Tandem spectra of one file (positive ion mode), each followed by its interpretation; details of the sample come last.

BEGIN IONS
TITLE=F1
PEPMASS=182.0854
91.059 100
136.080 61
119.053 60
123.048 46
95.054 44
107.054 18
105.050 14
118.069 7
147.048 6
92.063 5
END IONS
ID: Losses from the precursor: CH2O2 to 136.080, C2H5NO2 to 107.054. Candidate ion formulas, none certain: C6H16NO3S+, score 0.81. If right, neutral C6H15NO3S, [M+H]+. If C6H16NO3S+: fragment formulas: 147.048 C6H11O2S+, 136.080 C5H14NOS+, 123.048 C4H11O2S+, 119.053 C5H11OS+, 118.069 C5H12NS+, 107.054 C4H11OS+, 91.059 C4H11S+. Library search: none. RT = 0.4 min

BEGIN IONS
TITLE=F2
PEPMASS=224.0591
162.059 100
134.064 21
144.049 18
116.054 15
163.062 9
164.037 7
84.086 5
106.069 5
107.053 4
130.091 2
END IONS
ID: Tentative composition C10H10NO5+. This scan alone may not settle the call. Much of the strong signal is not assigned to this ion. RT = 0.6 min

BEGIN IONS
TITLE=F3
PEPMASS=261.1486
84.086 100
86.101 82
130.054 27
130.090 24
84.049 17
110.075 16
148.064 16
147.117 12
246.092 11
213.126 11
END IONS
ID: Tentative composition C11H21N2O5+. This scan alone may not settle the call. Much of the strong signal is not assigned to this ion. RT = 0.6 min

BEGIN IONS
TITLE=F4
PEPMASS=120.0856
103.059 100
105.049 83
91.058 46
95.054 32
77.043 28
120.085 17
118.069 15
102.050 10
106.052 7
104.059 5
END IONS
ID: Tentative composition C5H14NS+. The call may need more than this one scan. Confidence 0.57. RT = 0.7 min.
Assigned peaks: 77.043 C3H9S+ loss of C2H5N; 91.058 C4H11S+ loss of CH3N; 103.059 C5H11S+ loss of NH3; 120.085 C5H14NS+ precursor

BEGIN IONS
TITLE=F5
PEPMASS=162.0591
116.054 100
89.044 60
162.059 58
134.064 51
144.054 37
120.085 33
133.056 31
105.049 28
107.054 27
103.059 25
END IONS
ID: Tentative composition C6H12NO2S+. This scan alone may not settle the call. Confidence 0.58. RT = 0.7 min.
Assigned peaks: 89.044 C4H9S+ loss of C2H3NO2; 103.059 C5H11S+ loss of CHNO2; 107.054 C4H11OS+ loss of C2HNO; 116.054 C5H10NS+ loss of CH2O2; 134.064 C5H12NOS+ loss of CO; 162.059 C6H12NO2S+ precursor

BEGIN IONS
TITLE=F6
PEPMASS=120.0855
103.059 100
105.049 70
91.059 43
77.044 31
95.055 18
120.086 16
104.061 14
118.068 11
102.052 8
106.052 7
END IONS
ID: Tentative composition C5H14NS+. The call may need more than this one scan. RT = 0.7 min

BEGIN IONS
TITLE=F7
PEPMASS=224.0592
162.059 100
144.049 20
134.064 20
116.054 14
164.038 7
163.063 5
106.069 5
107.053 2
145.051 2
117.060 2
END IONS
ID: Tentative composition C7H14NO5S+. Another ion of the same compound would help confirm this. Confidence 0.56. RT = 0.8 min.
Assigned peaks: 106.069 C4H12NS+ loss of C3H2O5; 116.054 C5H10NS+ loss of C2H4O5; 134.064 C5H12NOS+ loss of C2H2O4; 144.049 C6H10NOS+ loss of CH4O4; 162.059 C6H12NO2S+ loss of CH2O3; 164.038 C5H10NO3S+ loss of C2H4O2

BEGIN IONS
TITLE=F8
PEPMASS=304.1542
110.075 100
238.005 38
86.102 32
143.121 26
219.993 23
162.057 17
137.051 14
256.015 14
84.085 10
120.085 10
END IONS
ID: No confident formula. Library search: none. RT = 0.8 min

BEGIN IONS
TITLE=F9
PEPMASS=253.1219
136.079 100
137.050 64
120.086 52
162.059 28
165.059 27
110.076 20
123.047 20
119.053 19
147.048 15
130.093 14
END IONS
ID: Losses from the precursor: C3H9NO2 to 162.059. No confident formula. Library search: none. RT = 0.8 min

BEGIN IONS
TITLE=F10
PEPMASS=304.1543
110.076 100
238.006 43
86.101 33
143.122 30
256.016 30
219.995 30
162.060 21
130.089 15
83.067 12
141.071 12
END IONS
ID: Tentative composition C12H22N3O6+. The call may need more than this one scan. Much of the strong signal is not assigned to this ion. RT = 0.8 min

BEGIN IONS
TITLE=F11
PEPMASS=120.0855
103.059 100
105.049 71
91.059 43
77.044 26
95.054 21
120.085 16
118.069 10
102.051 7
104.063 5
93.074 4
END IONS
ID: Tentative composition C5H14NS+. The call may need more than this one scan. Confidence 0.80. RT = 0.8 min.
Assigned peaks: 91.059 C4H11S+ loss of CH3N; 103.059 C5H11S+ loss of NH3; 120.085 C5H14NS+ precursor

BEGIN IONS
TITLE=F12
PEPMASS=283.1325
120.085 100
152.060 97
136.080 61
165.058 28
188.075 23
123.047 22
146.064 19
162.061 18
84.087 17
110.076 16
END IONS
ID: Tentative composition C13H19N2O5+. RT = 0.9 min

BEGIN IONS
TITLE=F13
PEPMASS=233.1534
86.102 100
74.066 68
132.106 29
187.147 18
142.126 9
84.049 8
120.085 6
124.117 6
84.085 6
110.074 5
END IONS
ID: Tentative composition C10H21N2O4+. This scan alone may not settle the call. Much of the strong signal is not assigned to this ion. RT = 1.0 min

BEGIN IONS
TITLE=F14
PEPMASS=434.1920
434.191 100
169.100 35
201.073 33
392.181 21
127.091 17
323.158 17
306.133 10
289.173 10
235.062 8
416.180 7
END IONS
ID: Ion C17H32N5O4S2+, likely [M+H]+ of C17H31N5O4S2; structure open. Confidence 0.81. RT = 1.0 min.
Assigned peaks: 306.133 C12H24N3O2S2+ loss of C5H8N2O2; 323.158 C12H27N4O2S2+ loss of C5H5NO2; 392.181 C15H30N5O3S2+ loss of C2H2O; 416.180 C17H30N5O3S2+ loss of H2O; 434.191 C17H32N5O4S2+ precursor

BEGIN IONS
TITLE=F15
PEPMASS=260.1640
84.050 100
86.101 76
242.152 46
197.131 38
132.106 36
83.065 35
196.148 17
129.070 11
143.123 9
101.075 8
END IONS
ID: Composition C11H22N3O4+; not identified further. This scan alone may not settle the call. Much of the strong signal is not assigned to this ion. RT = 1.1 min

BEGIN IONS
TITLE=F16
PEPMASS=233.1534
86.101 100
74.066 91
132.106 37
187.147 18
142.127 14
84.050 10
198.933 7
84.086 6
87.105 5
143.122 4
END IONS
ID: Ion C10H21N2O4+, likely [M+H]+ of C10H20N2O4; structure open. Much of the strong signal is not assigned to this ion. RT = 1.1 min

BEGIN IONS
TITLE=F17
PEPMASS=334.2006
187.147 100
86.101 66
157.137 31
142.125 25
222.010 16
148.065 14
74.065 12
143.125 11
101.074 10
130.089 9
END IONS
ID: Ion C14H28N3O6+, likely [M+H]+ of C14H27N3O6; structure open. Much of the strong signal is not assigned to this ion. RT = 1.2 min

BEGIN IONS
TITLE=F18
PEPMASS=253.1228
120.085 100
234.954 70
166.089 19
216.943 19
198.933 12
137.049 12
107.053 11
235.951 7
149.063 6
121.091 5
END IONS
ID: Tentative composition C12H17N2O4+. Much of the strong signal is not assigned to this ion. RT = 1.6 min

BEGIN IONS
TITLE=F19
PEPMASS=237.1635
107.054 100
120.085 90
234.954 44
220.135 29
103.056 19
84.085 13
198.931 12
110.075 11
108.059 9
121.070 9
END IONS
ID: Tentative composition C13H21N2O2+. The call may need more than this one scan. Much of the strong signal is not assigned to this ion. RT = 1.6 min

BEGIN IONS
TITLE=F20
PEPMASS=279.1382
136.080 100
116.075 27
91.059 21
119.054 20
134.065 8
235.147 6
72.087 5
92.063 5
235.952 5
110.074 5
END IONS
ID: Tentative composition C14H19N2O4+. This scan alone may not settle the call. Much of the strong signal is not assigned to this ion. RT = 1.7 min

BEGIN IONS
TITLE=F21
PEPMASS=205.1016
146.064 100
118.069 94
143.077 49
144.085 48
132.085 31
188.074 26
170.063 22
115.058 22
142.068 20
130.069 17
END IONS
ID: Ion C11H13N2O2+, likely [M+H]+ of C11H12N2O2; structure open. Much of the strong signal is not assigned to this ion. RT = 1.7 min

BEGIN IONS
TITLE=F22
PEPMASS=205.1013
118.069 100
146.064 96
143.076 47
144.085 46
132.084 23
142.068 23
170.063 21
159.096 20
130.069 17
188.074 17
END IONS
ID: Ion C11H13N2O2+, likely [M+H]+ of C11H12N2O2; structure open. Much of the strong signal is not assigned to this ion. RT = 1.7 min

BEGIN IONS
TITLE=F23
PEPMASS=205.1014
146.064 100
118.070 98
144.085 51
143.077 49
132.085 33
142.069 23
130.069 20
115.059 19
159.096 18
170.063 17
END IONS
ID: Ion C11H13N2O2+, likely [M+H]+ of C11H12N2O2; structure open. Much of the strong signal is not assigned to this ion. RT = 1.7 min

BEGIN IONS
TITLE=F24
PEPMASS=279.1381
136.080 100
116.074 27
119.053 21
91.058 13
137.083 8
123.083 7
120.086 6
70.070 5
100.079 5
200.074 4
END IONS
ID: Tentative composition C14H19N2O4+. This scan alone may not settle the call. Much of the strong signal is not assigned to this ion. RT = 1.9 min

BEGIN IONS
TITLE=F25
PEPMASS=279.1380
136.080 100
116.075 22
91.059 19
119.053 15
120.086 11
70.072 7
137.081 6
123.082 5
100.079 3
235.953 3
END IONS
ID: Tentative composition C14H19N2O4+. This scan alone may not settle the call. Much of the strong signal is not assigned to this ion. RT = 1.9 min

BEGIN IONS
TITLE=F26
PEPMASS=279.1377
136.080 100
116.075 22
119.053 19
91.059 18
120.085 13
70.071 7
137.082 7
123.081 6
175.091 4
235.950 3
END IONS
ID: Tentative composition C14H19N2O4+. This scan alone may not settle the call. Much of the strong signal is not assigned to this ion. RT = 1.9 min

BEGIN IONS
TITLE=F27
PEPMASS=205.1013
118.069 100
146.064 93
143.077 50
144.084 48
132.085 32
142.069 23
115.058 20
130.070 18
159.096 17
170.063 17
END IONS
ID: Ion C11H13N2O2+, likely [M+H]+ of C11H12N2O2; structure open. Much of the strong signal is not assigned to this ion. RT = 2.0 min

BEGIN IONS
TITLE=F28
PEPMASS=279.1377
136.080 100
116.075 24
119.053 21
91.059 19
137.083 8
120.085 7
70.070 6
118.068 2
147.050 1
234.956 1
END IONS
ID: Tentative composition C14H19N2O4+. This scan alone may not settle the call. Much of the strong signal is not assigned to this ion. RT = 2.3 min

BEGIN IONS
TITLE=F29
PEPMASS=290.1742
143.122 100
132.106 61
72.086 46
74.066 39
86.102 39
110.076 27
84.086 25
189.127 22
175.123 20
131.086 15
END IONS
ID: No confident formula. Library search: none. RT = 2.5 min

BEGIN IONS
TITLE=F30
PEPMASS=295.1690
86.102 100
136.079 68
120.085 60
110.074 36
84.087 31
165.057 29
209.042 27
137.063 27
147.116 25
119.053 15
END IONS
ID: Composition C15H23N2O4+; not identified further. This scan alone may not settle the call. Much of the strong signal is not assigned to this ion. RT = 2.6 min

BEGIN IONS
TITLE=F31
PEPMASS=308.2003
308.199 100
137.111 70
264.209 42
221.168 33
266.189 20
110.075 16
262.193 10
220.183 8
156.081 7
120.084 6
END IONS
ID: Tentative composition C16H26N3O3+. This scan alone may not settle the call. RT = 2.6 min

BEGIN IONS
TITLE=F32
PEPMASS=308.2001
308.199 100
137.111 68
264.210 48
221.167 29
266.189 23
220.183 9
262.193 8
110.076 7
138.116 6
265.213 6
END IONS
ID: Ion C16H26N3O3+, likely [M+H]+ of C16H25N3O3; structure open. This scan alone may not settle the call. Confidence 0.77. RT = 2.6 min.
Assigned peaks: 220.183 C13H22N3+ loss of C3H4O3; 221.167 C13H21N2O+ loss of C3H5NO2; 262.193 C15H24N3O+ loss of CH2O2; 264.210 C15H26N3O+ loss of CO2; 266.189 C14H24N3O2+ loss of C2H2O; 308.199 C16H26N3O3+ precursor

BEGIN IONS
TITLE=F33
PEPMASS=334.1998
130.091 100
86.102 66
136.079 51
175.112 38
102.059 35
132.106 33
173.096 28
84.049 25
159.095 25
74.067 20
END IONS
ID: No confident formula. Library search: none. RT = 2.6 min

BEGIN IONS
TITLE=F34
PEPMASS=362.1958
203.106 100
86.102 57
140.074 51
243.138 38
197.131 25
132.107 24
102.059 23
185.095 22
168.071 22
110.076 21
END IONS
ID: Composition C15H28N3O7+; not identified further. This scan alone may not settle the call. RT = 2.6 min

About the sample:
Source: Mus musculus
Instrument: impact
Time: day 0 post-infection
Health: healthy
Extract: 50% methanol
Treatment: uninfected control
Latitude and longitude as deposited: 32.84 N, 117.26 W
Method: LC-MS C18 positive ESI, maXis Impact
Infection phase: pre
Material: feces
MassIVE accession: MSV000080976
